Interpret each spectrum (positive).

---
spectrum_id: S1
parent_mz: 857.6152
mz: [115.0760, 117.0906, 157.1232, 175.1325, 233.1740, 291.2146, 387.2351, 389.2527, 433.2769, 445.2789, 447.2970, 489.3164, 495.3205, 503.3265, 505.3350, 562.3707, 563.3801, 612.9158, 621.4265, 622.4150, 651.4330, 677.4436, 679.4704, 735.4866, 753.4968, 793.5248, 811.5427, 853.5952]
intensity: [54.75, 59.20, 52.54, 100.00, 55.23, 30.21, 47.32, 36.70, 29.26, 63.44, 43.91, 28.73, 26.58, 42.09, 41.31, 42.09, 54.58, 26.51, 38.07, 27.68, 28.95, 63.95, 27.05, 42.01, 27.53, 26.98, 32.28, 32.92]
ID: Fragments with one fitting formula: 157.1232 C9H17O2+, 115.0760 C6H11O2+. Formula: undetermined. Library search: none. tR 9.9 min.

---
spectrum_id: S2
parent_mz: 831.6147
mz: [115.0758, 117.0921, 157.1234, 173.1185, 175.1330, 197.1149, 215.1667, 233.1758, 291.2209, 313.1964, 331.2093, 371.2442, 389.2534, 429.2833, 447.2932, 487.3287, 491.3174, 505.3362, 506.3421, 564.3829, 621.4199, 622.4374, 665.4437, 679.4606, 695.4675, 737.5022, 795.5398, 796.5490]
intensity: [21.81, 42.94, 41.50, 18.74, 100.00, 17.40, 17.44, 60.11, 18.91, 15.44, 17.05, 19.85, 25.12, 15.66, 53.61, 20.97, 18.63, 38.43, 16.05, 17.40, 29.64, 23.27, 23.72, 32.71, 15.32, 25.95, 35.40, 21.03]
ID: Fragments with one fitting formula: 115.0758 C6H11O2+. Formula: undetermined. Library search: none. tR 9.5 min.

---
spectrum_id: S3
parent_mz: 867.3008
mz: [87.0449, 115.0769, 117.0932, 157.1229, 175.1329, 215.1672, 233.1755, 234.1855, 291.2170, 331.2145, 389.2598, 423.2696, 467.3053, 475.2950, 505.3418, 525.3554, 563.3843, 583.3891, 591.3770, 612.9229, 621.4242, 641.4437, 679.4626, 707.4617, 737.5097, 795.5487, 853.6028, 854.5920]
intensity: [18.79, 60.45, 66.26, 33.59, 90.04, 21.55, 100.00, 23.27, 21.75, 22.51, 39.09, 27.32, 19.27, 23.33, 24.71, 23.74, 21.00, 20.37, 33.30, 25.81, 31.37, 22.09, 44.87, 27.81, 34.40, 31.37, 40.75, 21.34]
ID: Fragments with one fitting formula: 157.1229 C9H17O2+, 87.0449 C4H7O2+. Formula: undetermined. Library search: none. tR 10.4 min.

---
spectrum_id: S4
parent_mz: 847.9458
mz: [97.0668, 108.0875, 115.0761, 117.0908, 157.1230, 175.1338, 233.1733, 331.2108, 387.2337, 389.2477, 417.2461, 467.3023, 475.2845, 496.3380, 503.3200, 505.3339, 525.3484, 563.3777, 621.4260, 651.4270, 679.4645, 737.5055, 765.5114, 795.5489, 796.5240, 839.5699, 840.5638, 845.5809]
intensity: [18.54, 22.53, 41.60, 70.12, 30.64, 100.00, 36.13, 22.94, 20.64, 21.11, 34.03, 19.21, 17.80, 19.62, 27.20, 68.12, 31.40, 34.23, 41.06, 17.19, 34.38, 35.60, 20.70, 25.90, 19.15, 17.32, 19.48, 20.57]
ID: Fragments with one fitting formula: 157.1230 C9H17O2+, 115.0761 C6H11O2+. Formula: undetermined. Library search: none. tR 9.7 min.

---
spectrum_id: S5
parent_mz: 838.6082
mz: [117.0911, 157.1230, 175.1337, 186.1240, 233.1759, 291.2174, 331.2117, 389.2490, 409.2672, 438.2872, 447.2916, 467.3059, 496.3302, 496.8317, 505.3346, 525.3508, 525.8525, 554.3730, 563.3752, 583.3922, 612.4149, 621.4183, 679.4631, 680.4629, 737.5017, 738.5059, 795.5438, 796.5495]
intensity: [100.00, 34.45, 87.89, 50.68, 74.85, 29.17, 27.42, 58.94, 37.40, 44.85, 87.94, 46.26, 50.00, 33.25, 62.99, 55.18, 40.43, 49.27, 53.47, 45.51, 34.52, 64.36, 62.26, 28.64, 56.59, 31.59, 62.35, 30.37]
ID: Fragments with one fitting formula: 157.1230 C9H17O2+, 117.0911 C6H13O2+. Formula: undetermined. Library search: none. tR 9.7 min.

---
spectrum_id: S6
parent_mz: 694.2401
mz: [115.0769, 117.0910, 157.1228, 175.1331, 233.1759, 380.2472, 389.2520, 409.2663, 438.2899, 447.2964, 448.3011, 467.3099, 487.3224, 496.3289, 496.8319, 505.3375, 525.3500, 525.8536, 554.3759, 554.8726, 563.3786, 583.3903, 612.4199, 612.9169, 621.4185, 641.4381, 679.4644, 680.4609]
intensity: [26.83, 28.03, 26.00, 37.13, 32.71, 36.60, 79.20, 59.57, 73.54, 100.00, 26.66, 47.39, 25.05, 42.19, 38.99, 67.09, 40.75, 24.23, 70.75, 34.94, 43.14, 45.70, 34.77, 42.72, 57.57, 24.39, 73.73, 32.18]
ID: Fragments with one fitting formula: 157.1228 C9H17O2+, 117.0910 C6H13O2+. Formula: undetermined. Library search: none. tR 11.9 min.

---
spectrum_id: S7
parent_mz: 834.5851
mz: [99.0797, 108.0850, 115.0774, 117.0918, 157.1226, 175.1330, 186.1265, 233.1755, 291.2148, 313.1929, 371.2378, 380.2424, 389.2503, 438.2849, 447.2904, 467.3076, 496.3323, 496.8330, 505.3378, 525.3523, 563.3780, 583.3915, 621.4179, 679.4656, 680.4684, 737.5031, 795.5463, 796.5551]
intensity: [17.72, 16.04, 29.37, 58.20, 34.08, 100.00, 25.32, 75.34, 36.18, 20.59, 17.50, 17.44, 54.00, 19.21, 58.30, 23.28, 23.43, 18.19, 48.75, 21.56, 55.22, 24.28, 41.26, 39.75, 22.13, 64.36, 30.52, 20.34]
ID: Fragments with one fitting formula: 157.1226 C9H17O2+, 117.0918 C6H13O2+. Formula: undetermined. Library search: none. tR 9.7 min.

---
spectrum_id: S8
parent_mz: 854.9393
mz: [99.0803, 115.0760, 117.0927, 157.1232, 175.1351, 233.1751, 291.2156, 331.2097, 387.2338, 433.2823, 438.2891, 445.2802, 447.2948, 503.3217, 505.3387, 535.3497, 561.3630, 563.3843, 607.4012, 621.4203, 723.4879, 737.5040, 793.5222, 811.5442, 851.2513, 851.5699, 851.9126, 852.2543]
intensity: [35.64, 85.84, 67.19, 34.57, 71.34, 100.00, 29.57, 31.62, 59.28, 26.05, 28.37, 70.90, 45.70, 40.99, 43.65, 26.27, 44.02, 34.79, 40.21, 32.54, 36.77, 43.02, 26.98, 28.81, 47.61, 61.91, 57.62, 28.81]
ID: Fragments with one fitting formula: 157.1232 C9H17O2+, 115.0760 C6H11O2+. Formula: undetermined. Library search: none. tR 9.9 min.

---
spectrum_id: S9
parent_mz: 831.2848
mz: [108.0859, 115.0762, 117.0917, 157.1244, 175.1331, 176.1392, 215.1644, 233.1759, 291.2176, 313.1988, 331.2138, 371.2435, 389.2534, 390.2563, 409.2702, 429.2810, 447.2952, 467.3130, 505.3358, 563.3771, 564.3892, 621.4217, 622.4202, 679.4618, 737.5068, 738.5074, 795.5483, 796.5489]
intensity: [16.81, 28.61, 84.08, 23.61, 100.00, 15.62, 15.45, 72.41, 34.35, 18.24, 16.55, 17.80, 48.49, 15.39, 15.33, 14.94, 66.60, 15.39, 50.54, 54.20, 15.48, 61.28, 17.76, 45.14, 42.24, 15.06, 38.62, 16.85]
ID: Fragments with one fitting formula: 117.0917 C6H13O2+, 115.0762 C6H11O2+. Formula: undetermined. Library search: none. tR 10.0 min.

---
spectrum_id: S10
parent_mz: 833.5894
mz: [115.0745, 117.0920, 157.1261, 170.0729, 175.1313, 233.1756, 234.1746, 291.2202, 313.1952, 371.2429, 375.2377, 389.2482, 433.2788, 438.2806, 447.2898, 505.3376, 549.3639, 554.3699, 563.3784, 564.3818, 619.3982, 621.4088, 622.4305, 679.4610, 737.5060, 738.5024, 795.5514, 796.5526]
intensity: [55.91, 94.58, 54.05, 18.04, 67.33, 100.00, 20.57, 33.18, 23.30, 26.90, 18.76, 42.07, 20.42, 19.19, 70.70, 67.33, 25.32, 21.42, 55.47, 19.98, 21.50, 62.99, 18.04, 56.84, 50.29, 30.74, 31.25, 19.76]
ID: Best ion formula, uncertain: C48H83NO8P+. The selected precursor is its M+1 isotope peak. tR 9.5 min.

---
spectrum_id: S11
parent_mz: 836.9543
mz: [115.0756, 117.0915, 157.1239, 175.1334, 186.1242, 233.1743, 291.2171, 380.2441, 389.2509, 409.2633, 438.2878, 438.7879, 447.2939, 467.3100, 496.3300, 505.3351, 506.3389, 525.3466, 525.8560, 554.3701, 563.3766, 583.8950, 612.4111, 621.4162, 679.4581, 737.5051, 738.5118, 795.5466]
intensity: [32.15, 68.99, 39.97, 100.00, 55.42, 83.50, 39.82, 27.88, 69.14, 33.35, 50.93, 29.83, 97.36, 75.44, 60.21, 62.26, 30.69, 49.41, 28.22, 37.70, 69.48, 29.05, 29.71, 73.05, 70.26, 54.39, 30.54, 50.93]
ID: Fragments with one fitting formula: 117.0915 C6H13O2+, 115.0756 C6H11O2+. Formula: undetermined. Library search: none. tR 9.7 min.

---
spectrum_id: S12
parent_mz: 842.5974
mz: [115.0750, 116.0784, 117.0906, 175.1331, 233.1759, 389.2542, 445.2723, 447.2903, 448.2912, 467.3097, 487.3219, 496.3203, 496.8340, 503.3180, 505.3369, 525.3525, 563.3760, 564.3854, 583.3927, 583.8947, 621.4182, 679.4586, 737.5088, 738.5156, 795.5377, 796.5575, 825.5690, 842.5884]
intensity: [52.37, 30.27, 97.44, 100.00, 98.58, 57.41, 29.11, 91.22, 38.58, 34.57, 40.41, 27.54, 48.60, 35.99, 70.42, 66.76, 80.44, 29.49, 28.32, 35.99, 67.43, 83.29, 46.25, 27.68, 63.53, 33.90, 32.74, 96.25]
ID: Neutral losses: C2H6O to 796.5575. Formula: undetermined. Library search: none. tR 9.4 min.

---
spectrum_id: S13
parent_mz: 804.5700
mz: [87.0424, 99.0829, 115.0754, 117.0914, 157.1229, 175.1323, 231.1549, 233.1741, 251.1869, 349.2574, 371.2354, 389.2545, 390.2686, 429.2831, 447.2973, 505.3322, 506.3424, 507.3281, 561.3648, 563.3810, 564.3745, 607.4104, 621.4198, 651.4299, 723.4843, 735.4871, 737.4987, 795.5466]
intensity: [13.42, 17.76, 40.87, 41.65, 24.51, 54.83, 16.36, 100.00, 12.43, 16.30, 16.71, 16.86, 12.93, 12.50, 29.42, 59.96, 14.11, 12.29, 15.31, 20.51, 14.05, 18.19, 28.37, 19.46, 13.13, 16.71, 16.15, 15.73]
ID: Fragments with one fitting formula: 157.1229 C9H17O2+, 117.0914 C6H13O2+, 115.0754 C6H11O2+. Formula: undetermined. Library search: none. tR 9.3 min.

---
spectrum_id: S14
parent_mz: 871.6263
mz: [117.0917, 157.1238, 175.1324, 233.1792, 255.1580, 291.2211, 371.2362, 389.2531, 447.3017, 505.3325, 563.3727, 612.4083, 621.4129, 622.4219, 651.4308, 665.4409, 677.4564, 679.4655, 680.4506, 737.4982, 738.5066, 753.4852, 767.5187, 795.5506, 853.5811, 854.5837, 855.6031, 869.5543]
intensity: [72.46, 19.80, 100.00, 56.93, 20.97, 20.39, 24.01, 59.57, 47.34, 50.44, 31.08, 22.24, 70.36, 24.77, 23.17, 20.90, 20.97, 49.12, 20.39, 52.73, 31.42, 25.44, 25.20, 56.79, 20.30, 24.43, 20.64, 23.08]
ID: Fragments with one fitting formula: 117.0917 C6H13O2+. Formula: undetermined. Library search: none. tR 9.7 min.

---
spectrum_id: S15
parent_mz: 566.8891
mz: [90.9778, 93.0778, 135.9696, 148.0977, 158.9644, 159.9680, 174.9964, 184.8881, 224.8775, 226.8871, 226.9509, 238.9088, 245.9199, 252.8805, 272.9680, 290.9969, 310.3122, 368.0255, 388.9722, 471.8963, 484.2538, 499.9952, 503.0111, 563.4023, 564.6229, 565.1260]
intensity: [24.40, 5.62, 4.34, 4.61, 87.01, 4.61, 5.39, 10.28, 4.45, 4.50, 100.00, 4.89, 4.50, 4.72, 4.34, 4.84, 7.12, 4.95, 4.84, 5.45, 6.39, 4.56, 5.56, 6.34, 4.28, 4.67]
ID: Reads as inorganic or metal-containing ion. Confidence 0.80. tR 12.1 min.

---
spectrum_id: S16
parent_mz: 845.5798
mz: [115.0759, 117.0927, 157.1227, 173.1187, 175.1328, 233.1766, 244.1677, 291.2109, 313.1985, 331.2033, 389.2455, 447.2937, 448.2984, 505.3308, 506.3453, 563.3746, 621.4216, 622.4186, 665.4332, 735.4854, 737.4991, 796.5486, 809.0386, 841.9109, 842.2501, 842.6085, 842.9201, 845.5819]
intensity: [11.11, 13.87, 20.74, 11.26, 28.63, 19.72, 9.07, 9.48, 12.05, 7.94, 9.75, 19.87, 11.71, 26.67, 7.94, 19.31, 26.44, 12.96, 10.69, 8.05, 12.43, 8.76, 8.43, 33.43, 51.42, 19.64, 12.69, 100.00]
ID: Fragments with one fitting formula: 157.1227 C9H17O2+, 115.0759 C6H11O2+. Formula: undetermined. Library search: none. tR 9.5 min.

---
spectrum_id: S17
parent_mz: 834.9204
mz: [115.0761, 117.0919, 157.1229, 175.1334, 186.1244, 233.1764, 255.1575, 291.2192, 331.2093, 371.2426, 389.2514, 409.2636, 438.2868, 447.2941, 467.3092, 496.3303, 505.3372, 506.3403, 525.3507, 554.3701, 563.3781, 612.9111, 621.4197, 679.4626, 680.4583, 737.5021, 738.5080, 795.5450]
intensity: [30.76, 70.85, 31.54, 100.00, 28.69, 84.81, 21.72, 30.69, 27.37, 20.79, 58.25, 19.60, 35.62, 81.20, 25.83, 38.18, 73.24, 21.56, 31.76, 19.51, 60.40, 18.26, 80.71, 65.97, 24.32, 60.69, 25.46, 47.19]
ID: Fragments with one fitting formula: 157.1229 C9H17O2+, 117.0919 C6H13O2+, 115.0761 C6H11O2+. Formula: undetermined. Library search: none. tR 9.8 min.

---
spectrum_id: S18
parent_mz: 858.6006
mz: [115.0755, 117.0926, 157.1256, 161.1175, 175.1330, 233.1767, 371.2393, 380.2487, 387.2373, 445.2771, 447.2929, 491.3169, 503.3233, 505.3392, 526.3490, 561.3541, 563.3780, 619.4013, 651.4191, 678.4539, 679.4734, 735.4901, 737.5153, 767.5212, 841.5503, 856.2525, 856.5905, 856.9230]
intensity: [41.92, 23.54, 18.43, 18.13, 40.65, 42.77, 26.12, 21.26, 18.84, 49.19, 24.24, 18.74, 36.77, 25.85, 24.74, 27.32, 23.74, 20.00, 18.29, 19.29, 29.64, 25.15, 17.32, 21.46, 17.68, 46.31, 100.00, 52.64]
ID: Fragments with one fitting formula: 161.1175 C8H17O3+, 115.0755 C6H11O2+. Formula: undetermined. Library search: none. tR 9.8 min.

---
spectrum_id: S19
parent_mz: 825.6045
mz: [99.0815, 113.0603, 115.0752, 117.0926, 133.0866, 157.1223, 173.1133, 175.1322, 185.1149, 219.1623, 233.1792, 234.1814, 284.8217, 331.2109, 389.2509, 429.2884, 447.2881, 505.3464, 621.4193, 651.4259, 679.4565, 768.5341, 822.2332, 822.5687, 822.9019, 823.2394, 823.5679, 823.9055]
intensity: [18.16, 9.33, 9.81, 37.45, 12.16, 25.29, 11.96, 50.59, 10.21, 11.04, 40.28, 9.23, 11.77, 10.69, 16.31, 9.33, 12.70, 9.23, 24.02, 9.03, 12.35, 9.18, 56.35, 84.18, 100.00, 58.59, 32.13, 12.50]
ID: Fragments with one fitting formula: 133.0866 C6H13O3+, 113.0603 C6H9O2+. Formula: undetermined. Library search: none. tR 9.6 min.

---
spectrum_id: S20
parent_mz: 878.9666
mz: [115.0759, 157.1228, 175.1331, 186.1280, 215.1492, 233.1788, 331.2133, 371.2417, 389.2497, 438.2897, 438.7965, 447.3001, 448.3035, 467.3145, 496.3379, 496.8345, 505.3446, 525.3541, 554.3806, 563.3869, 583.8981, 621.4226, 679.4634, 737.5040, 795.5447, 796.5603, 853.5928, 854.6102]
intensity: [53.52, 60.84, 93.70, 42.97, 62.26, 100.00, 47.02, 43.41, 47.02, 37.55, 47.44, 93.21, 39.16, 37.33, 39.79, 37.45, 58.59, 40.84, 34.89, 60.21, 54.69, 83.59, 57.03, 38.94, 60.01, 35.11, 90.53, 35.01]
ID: Fragments with one fitting formula: 157.1228 C9H17O2+, 115.0759 C6H11O2+. Formula: undetermined. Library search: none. tR 11.3 min.

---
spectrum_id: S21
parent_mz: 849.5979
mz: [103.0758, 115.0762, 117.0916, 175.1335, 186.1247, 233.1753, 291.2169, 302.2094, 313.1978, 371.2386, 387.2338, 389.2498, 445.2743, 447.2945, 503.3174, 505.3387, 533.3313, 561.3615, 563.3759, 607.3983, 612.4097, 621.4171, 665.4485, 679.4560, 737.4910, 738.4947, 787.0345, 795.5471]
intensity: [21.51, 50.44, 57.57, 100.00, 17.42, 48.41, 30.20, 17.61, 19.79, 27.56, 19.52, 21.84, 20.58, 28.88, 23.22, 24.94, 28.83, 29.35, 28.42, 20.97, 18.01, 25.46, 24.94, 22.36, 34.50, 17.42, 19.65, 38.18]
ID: Fragments with one fitting formula: 117.0916 C6H13O2+, 115.0762 C6H11O2+, 103.0758 C5H11O2+. Formula: undetermined. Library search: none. tR 9.7 min.

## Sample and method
Organism or sample type: Mus musculus
MS platform: impact
Method: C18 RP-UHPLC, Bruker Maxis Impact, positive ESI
Health: healthy
Extract: methanol-water (1:1)
Material: caecum tissue
Study: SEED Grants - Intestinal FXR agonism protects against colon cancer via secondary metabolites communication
